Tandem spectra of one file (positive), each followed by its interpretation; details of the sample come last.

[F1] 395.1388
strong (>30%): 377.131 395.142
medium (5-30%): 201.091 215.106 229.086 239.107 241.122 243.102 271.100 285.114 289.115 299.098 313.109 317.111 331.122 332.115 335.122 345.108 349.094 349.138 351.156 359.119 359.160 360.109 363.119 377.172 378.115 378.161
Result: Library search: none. No formula scored well. Losses from the precursor: 2 H2O to 359.119, CH2O2 + H2O to 331.122. tR 2.5 min.

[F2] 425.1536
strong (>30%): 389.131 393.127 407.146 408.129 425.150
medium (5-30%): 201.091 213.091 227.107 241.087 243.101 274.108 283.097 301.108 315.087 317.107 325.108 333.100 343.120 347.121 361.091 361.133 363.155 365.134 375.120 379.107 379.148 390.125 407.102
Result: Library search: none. No formula scored well. Losses from the precursor: NH3 to 408.129, CH4O to 393.127, CH2O2 to 379.148, C2H4O2 to 365.134. tR 2.5 min.

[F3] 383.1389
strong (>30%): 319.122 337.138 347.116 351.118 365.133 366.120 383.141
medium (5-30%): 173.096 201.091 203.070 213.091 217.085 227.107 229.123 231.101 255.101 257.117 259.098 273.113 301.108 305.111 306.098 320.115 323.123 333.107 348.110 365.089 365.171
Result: Probably not a sample metabolite as such: calcium adduct ion, CaC12H29N3O6S+. tR 2.6 min.

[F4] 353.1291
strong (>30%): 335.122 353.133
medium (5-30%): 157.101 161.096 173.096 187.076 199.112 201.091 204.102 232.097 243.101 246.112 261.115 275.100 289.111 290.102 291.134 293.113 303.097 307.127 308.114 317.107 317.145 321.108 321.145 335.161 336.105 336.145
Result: Probably not a sample metabolite as such: calcium adduct ion, CaC17H24NO3Na+. tR 2.6 min.

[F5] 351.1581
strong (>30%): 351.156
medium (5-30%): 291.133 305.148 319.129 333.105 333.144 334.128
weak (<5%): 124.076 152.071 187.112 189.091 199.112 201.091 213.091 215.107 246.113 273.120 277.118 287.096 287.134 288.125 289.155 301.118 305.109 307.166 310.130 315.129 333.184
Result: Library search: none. No formula scored well. Fragments with one fitting formula: 152.071 C8H10NO2+, 124.076 C7H10NO+. tR 2.5 min.

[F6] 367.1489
strong (>30%): 349.139 [C17H21N2O6+ (loss of H2O)] 367.150 [C17H23N2O7+ precursor]
medium (5-30%): 124.076 [C7H10NO+] 147.081 [C10H11O+] 173.096 [C12H13O+] 201.091 [C13H13O2+] 213.091 [C14H13O2+] 215.070 [C13H11O3+] 215.106 [C14H15O2+] 229.086 [C14H13O3+] 257.084 257.119 275.094 285.114 289.118 [C15H17N2O4+ (loss of C2H6O3)] 303.089 303.127 304.119 [C16H18NO5+ (loss of CH5NO2)] 307.127 [C15H19N2O5+ (loss of C2H4O2)] 317.113 [C16H17N2O5+ (loss of CH6O2)] 321.104 321.143 331.126 332.114 [C17H18NO6+ (loss of H2O + NH3)] 335.124 [C16H19N2O6+ (loss of CH4O)] 349.097 349.177 350.126
Result: Likely formula C17H22N2O7 ([M+H]+, ion C17H23N2O7+). This scan alone may not settle the call. tR 2.6 min.

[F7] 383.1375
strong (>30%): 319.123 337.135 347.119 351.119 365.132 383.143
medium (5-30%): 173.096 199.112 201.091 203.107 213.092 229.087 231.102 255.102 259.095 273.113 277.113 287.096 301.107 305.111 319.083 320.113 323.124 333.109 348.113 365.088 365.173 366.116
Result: Probably not a sample metabolite as such: calcium adduct ion, CaC12H29N3O6S+. tR 2.5 min.

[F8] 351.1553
strong (>30%): 351.156 [C17H23N2O6+ precursor]
medium (5-30%): 277.119 [C14H17N2O4+ (loss of C3H6O2)] 291.133 [C15H19N2O4+ (loss of C2H4O2)] 305.109 305.148 [C16H21N2O4+ (loss of CH2O2)] 319.129 [C16H19N2O5+ (loss of CH4O)] 333.105 333.144 [C17H21N2O5+ (loss of H2O)] 334.131
weak (<5%): 152.071 [C8H10NO2+] 173.096 [C12H13O+] 185.096 [C13H13O+] 199.111 [C14H15O+] 216.102 [C13H14NO2+] 217.086 [C13H13O3+] 246.114 [C14H16NO3+] 259.103 273.120 [C12H19NO6+•] 287.134 288.123 [C16H18NO4+ (loss of CH5NO2)] 289.154 [C16H21N2O3+ (loss of CH2O3)] 301.118 [C16H17N2O4+ (loss of CH6O2)] 307.166 [C16H23N2O4+ (loss of CO2)] 310.130 [C15H20NO6+ (loss of C2H3N)] 315.129 316.118 [C17H18NO5+ (loss of H2O + NH3)] 319.092 333.183
Result: Ion formula probably C17H23N2O6+. tR 2.6 min.

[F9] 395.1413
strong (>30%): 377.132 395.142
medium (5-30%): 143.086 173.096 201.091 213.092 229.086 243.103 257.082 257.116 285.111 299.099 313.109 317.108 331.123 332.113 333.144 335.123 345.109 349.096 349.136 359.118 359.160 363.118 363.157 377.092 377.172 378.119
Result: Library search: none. No formula scored well. Losses from the precursor: H2O to 377.132, CH2O2 to 349.136. Fragments with one fitting formula: 143.086 C11H11+. tR 2.4 min.

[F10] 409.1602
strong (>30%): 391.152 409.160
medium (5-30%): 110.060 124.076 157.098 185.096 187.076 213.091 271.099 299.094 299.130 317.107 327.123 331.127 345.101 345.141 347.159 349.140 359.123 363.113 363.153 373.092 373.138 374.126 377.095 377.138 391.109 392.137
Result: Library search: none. No formula scored well. Losses from the precursor: C2H4O2 to 349.140. Fragments with one fitting formula: 124.076 C7H10NO+, 110.060 C6H8NO+. tR 2.5 min.

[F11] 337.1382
strong (>30%): 319.128 [C16H19N2O5+ (loss of H2O)] 337.140 [C16H21N2O6+ precursor]
medium (5-30%): 122.060 [C7H8NO+] 273.120 [C12H19NO6+•] 277.118 [C14H17N2O4+ (loss of C2H4O2)] 291.133 [C15H19N2O4+ (loss of CH2O2)] 301.114 305.113 [C15H17N2O5+ (loss of CH4O)] 319.090 319.166 320.115 [C16H18NO6+ (loss of NH3)]
weak (<5%): 124.076 [C7H10NO+] 157.102 [C12H13+] 173.096 [C12H13O+] 185.096 [C13H13O+] 189.091 [C12H13O2+] 216.103 [C13H14NO2+] 227.106 [C15H15O2+] 230.117 [C14H16NO2+] 232.097 [C13H14NO3+] 259.108 [C14H15N2O3+ (loss of C2H6O3)] 263.100 274.108 [C15H16NO4+ (loss of CH5NO2)] 275.139 [C15H19N2O3+ (loss of CH2O3)] 287.103 [C15H15N2O4+ (loss of CH6O2)] 292.119 [C15H18NO5+ (loss of CH3NO)] 293.149 [C15H21N2O4+ (loss of CO2)] 305.150
Result: Ion formula probably C16H21N2O6+. This scan alone may not settle the call. tR 2.5 min.

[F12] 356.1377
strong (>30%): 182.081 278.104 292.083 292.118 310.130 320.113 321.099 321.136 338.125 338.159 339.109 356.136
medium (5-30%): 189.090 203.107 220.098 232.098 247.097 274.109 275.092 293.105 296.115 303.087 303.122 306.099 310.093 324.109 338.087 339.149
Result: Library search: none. Tentative formulas, best first: C20H19N3NaO2+ 0.09. tR 2.5 min.

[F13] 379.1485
strong (>30%): 361.139 [C18H21N2O6+ (loss of H2O)] 379.149 [C18H23N2O7+ precursor]
medium (5-30%): 213.091 [C14H13O2+] 227.107 [C15H15O2+] 255.102 [C16H15O3+] 269.117 [C17H17O3+] 287.094 301.117 [C16H17N2O4+ (loss of C2H6O3)] 315.090 315.128 316.119 [C17H18NO5+ (loss of CH5NO2)] 317.148 [C17H21N2O4+ (loss of CH2O3)] 319.128 [C16H19N2O5+ (loss of C2H4O2)] 329.112 [C17H17N2O5+ (loss of CH6O2)] 333.102 333.142 343.125 347.124 [C17H19N2O6+ (loss of CH4O)] 361.098 361.177 362.126 [C18H20NO7+ (loss of NH3)]
weak (<5%): 185.096 [C13H13O+] 187.112 [C13H15O+] 199.076 [C13H11O2+] 201.091 [C13H13O2+] 241.087 [C15H13O3+] 297.114 305.110
Result: Ion formula probably C18H23N2O7+. This scan alone may not settle the call. tR 2.6 min.

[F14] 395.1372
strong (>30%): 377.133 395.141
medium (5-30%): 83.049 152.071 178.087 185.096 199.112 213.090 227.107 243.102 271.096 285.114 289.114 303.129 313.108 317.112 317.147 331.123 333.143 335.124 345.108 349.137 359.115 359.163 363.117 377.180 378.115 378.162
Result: Probably not a sample metabolite as such: calcium adduct ion, CaC13H29N3O6S+. tR 2.6 min.

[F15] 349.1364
strong (>30%): 349.139 [C15H22N2NaO6+ precursor]
medium (5-30%): 289.117 303.132 [C14H20N2NaO4+ (loss of CH2O2)] 317.115 331.128 [C15H20N2NaO5+ (loss of H2O)] 331.166
weak (<5%): 137.060 [C8H9O2+] 143.086 [C11H11+] 145.101 [C11H13+] 157.101 [C12H13+] 169.101 [C13H13+] 173.096 [C12H13O+] 185.096 [C13H13O+] 187.112 [C13H15O+] 201.091 [C13H13O2+] 215.107 [C14H15O2+] 242.117 285.117 287.139 303.093 303.166 305.150 308.115 313.112 317.149 331.089 332.113 332.153
Result: Ion formula probably C15H22N2NaO6+. tR 2.5 min.

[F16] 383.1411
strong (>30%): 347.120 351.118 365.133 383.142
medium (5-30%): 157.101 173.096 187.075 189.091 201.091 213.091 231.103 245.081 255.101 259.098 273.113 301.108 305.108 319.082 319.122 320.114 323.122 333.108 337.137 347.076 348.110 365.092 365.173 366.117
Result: Probably not a sample metabolite as such: calcium adduct ion, CaC12H29N3O6S+. tR 2.5 min.

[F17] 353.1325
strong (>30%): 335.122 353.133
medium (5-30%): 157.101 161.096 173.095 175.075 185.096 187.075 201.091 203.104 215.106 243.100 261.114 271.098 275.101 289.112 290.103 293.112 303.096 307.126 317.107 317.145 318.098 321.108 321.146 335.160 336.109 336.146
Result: Likely metal adduct ion. tR 2.5 min.

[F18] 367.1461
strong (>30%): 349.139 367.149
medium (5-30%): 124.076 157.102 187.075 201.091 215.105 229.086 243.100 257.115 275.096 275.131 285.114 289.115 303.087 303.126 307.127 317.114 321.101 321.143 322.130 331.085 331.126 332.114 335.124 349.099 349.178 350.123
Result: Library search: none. No formula scored well. Losses from the precursor: 2 H2O to 331.126. Fragments with one fitting formula: 157.102 C12H13+, 124.076 C7H10NO+. tR 2.5 min.

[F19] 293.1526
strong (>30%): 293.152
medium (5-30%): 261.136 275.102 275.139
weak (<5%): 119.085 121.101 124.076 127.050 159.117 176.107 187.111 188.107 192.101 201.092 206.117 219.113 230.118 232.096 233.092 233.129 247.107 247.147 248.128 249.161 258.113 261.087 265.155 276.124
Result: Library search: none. No formula scored well. Losses from the precursor: CH2O2 to 247.147. Fragments with one fitting formula: 159.117 C12H15+, 121.101 C9H13+, 119.085 C9H11+. tR 2.5 min.

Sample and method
Source given for the study: environmental samples
Acquired on: Q Exactive
Study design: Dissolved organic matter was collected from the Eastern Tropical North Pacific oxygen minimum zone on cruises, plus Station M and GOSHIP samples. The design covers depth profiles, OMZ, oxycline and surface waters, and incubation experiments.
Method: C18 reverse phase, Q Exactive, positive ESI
Extract: solid phase extraction (PPL), methanol
Material: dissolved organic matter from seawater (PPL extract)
Data set: Lab ETNP 2017 and 2018
